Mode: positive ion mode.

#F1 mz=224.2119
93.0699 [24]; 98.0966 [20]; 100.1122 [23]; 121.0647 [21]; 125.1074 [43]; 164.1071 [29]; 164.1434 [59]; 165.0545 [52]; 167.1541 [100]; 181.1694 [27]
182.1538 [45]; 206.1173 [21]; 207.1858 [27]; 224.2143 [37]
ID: Best ion formula, uncertain: C13H26N3+. The call may need more than this one scan. Retention time: 41.1 min.
Assigned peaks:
  93.0699: C7H9+ loss of C6H17N3
  98.0966: C6H12N+ loss of C7H14N2
  100.1122: C6H14N+ loss of C7H12N2
  125.1074: C7H13N2+ loss of C6H13N
  164.1434: C11H18N+ loss of C2H8N2
  167.1541: C10H19N2+ loss of C3H7N
  181.1694: C11H21N2+ loss of C2H5N
  207.1858: C13H23N2+ loss of NH3
  224.2143: C13H26N3+ (precursor)

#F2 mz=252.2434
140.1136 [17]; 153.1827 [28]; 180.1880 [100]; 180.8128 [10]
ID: Ion C15H30N3+, likely [M+H]+ of C15H29N3; structure open. A better scan would help confirm this. Retention time: 41.2 min.

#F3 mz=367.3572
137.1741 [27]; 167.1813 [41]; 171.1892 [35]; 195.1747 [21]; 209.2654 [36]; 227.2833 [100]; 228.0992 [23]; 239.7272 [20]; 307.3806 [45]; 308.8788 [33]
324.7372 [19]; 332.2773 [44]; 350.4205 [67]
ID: Best ion formula, uncertain: C24H47O2+. Much of the strong signal is not assigned to this ion. Retention time: 41.5 min.

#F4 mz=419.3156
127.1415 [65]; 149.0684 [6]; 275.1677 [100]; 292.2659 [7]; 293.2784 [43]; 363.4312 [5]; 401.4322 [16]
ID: Composition C26H43O4+; not identified further. A better scan would help confirm this. Much of the strong signal is not assigned to this ion. Retention time: 40.3 min.

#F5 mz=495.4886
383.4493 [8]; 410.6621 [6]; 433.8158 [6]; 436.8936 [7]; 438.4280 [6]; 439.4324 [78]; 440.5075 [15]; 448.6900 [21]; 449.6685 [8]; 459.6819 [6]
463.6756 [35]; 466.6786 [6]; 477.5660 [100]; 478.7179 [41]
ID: Best ion formula, uncertain: C31H63N2O2+. A better scan would help confirm this. Much of the strong signal is not assigned to this ion. Retention time: 40.4 min.

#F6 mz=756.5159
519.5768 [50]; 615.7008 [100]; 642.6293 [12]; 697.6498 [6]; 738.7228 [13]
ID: Composition C41H75NO9P+; not identified further. A better scan would help confirm this. Much of the strong signal is not assigned to this ion. Retention time: 40.5 min.

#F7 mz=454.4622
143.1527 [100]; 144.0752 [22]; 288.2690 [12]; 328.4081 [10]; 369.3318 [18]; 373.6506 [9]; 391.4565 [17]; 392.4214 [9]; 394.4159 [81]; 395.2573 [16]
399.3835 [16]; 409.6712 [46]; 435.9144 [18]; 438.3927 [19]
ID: Best ion formula, uncertain: C29H60NO2+. This ion alone may not settle the call. Much of the strong signal is not assigned to this ion. Retention time: 41.5 min.

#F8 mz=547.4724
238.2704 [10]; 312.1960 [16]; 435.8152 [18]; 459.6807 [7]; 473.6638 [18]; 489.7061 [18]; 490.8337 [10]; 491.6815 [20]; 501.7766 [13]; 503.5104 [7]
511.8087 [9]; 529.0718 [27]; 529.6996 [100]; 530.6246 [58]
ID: Composition C35H63O4+; not identified further. A better scan would help confirm this. Retention time: 40.2 min.

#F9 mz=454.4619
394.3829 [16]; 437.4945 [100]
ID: Best ion formula, uncertain: C29H60NO2+. A better scan would help confirm this. Much of the strong signal is not assigned to this ion. Retention time: 39.7 min.

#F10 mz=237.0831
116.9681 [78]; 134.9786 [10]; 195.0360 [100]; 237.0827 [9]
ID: Probably not a sample metabolite as such: calcium adduct ion, CaC8H21O3S+. Retention time: 41.2 min.

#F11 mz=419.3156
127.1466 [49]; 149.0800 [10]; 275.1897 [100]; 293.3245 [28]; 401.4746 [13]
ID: Best ion formula, uncertain: C26H43O4+. A better scan would help confirm this. Much of the strong signal is not assigned to this ion. Retention time: 41.3 min.

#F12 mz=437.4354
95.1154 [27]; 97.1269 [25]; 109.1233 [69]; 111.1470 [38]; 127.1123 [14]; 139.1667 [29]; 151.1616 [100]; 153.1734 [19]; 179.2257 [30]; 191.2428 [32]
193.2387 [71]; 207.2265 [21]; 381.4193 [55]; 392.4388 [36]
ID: Composition C29H57O2+; not identified further. A better scan would help confirm this. Much of the strong signal is not assigned to this ion. Retention time: 41.4 min.

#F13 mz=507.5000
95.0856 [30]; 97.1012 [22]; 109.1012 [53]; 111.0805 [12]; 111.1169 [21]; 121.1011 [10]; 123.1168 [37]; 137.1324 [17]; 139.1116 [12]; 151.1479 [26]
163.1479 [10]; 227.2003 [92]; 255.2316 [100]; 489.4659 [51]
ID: Tentative formulas, best first: C31H63N4O+ (score 0.08, explains 100%). Fragments with one fitting formula: 163.1479 C12H19+, 151.1479 C11H19+, 137.1324 C10H17+, 123.1168 C9H15+, 121.1011 C9H13+, 111.1169 C8H15+, 109.1012 C8H13+, 97.1012 C7H13+, 95.0856 C7H11+. Retention time: 41.0 min.

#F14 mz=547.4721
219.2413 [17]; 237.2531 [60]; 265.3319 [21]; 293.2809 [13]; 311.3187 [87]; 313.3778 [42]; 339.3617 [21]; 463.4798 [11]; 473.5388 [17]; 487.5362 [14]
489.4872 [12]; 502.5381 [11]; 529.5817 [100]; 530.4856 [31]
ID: Composition C35H63O4+; not identified further. A better scan would help confirm this. Much of the strong signal is not assigned to this ion. Retention time: 41.2 min.

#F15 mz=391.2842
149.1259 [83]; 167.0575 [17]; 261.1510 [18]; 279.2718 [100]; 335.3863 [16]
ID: Best ion formula, uncertain: C24H39O4+. Much of the strong signal is not assigned to this ion. Retention time: 40.9 min.

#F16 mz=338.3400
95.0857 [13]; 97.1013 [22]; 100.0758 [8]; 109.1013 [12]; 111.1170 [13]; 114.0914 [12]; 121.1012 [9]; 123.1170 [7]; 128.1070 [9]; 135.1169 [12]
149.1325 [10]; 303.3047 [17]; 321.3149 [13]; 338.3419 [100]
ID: Tentatively the lipid FA 22:1 amide (C22H43NO, [M+H]+). A better scan would help confirm this. Retention time: 40.3 min.
Assigned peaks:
  95.0857: C7H11+
  97.1013: C7H13+
  100.0758: C5H10NO+
  109.1013: C8H13+
  111.1170: C8H15+
  114.0914: C6H12NO+
  121.1012: C9H13+
  123.1170: C9H15+
  128.1070: C7H14NO+
  135.1169: C10H15+
  149.1325: C11H17+ loss of C11H27NO
  303.3047: C22H39+ loss of H2O + NH3
  321.3149: C22H41O+ loss of NH3
  338.3419: C22H44NO+ (precursor)

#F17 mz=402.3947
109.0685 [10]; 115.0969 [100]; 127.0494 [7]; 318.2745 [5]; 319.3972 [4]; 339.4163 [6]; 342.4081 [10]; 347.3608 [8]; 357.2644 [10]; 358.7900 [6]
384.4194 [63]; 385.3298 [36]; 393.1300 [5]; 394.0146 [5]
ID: Best ion formula, uncertain: C24H52NO3+. A better scan would help confirm this. Much of the strong signal is not assigned to this ion. Retention time: 40.1 min.

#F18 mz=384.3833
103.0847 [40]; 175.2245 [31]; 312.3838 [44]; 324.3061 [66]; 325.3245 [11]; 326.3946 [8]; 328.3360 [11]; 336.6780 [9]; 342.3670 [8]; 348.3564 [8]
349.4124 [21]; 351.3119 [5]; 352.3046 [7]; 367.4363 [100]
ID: Best ion formula, uncertain: C24H50NO2+. Much of the strong signal is not assigned to this ion. Retention time: 40.5 min.

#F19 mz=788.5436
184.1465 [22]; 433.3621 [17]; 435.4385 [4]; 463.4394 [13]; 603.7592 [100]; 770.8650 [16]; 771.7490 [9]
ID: Best ion formula, uncertain: C42H79NO10P+. Much of the strong signal is not assigned to this ion. Retention time: 41.4 min.

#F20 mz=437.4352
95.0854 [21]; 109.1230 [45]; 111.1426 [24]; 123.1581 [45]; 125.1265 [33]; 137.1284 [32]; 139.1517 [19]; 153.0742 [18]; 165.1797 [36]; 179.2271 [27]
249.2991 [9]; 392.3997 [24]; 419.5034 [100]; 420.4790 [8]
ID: Composition C29H57O2+; not identified further. A better scan would help confirm this. Much of the strong signal is not assigned to this ion. Retention time: 40.4 min.

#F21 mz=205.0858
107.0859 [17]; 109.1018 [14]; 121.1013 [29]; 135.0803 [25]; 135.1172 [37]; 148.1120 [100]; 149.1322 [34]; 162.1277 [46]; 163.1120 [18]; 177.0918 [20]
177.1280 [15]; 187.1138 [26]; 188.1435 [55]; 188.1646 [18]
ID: Best ion formula, uncertain: C12H13O3+. The call may need more than this one scan. Retention time: 40.6 min.

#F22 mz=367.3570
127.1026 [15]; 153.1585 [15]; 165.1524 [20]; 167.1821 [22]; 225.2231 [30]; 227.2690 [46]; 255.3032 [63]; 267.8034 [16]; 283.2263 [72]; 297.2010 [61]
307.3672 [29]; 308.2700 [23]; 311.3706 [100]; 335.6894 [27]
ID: Composition C24H47O2+; not identified further. Much of the strong signal is not assigned to this ion. Retention time: 40.5 min.

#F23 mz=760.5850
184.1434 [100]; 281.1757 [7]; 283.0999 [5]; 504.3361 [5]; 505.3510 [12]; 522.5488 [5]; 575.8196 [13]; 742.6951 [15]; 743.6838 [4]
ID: Best ion formula, uncertain: C42H83NO8P+. A better scan would help confirm this. Much of the strong signal is not assigned to this ion. Retention time: 40.0 min.

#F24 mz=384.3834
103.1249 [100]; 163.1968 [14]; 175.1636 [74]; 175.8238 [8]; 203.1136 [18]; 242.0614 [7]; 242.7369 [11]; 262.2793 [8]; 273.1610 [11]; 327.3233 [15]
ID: Composition C24H50NO2+; not identified further. Much of the strong signal is not assigned to this ion. Retention time: 41.5 min.

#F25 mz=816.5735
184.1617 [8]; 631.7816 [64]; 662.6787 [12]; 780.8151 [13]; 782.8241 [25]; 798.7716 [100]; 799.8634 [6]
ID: Best ion formula, uncertain: C44H83NO10P+. A better scan would help confirm this. Much of the strong signal is not assigned to this ion. Retention time: 41.0 min.

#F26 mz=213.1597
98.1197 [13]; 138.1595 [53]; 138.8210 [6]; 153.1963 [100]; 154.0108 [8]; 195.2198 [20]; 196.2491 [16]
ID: Best ion formula, uncertain: C11H21N2O2+. Much of the strong signal is not assigned to this ion. Retention time: 39.9 min.

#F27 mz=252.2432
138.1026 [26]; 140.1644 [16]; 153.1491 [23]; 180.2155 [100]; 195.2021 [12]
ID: Composition C15H30N3+; not identified further. A better scan would help confirm this. Much of the strong signal is not assigned to this ion. Retention time: 40.2 min.

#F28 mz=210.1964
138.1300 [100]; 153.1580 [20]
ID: Composition C12H24N3+; not identified further. A better scan would help confirm this. Much of the strong signal is not assigned to this ion. Retention time: 41.2 min.

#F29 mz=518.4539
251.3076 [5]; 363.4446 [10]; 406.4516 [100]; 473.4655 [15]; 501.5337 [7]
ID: Tentative formulas, best first: C33H60NO3+ (score 0.09, explains 34%). Retention time: 39.7 min.

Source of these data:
Source: Homo sapiens
Instrument: LTQ Orbitrap Velos
This injection: material: primary human airway epithelial cells; method: lipidomics LC-MS/MS positive mode, HSS T3 column, LTQ Orbitrap Velos; time: 12 h; treatment: mock infection
Dataset: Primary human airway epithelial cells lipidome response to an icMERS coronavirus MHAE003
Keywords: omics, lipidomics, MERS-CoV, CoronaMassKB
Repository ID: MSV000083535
